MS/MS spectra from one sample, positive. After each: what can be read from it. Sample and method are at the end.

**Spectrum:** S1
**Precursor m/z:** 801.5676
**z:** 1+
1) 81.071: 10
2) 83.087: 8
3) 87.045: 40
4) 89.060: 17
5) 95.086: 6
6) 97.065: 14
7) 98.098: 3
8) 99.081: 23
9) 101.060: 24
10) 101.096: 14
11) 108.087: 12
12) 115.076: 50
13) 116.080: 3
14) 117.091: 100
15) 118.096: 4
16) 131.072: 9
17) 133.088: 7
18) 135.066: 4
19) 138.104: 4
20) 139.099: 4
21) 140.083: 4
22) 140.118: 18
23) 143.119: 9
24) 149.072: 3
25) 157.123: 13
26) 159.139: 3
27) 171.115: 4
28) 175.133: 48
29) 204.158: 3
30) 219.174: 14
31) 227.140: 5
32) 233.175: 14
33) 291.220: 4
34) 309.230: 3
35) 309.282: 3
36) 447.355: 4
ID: By mass alone: 140.118 C7H14N3+, 117.091 C6H13O2+, 115.076 C6H11O2+, 101.096 C6H13O+, 101.060 C5H9O2+, 99.081 C6H11O+, 89.060 C4H9O2+, 87.045 C4H7O2+. Formula: undetermined. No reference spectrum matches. RT = 366 s

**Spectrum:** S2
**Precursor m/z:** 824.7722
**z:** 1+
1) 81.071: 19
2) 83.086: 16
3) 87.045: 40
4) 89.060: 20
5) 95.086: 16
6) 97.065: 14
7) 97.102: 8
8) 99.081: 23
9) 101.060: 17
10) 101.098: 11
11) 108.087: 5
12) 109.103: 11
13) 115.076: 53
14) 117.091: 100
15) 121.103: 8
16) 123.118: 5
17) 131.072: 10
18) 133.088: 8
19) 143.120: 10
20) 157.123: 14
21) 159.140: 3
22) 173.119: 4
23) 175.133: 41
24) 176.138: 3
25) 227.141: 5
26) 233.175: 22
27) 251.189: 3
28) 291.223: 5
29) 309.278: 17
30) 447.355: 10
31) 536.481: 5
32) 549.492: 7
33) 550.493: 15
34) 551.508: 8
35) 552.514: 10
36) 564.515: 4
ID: By mass alone: 117.091 C6H13O2+, 115.076 C6H11O2+, 101.060 C5H9O2+, 99.081 C6H11O+, 89.060 C4H9O2+, 87.045 C4H7O2+, 83.086 C6H11+, 81.071 C6H9+. Formula: undetermined. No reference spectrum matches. RT = 367 s

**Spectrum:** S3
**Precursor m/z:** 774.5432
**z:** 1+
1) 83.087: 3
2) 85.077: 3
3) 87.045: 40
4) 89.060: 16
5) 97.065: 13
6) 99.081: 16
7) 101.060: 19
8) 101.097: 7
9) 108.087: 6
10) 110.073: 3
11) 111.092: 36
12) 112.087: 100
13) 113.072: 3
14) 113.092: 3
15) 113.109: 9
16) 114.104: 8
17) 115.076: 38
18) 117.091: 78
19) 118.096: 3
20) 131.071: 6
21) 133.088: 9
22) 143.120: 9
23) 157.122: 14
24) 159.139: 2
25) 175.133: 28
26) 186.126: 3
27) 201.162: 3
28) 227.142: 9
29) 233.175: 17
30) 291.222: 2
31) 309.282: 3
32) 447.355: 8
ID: By mass alone: 117.091 C6H13O2+, 115.076 C6H11O2+, 112.087 C5H10N3+, 111.092 C6H11N2+, 101.060 C5H9O2+, 99.081 C6H11O+, 89.060 C4H9O2+, 87.045 C4H7O2+. Formula: undetermined. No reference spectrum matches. RT = 368 s

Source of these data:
Listed for the study as a whole: Homo sapiens, environmental samples
Instrument: Orbitrap (Q-Exactive)
Study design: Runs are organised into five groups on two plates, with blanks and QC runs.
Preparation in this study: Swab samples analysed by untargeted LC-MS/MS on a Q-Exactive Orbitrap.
Sample: material: swab
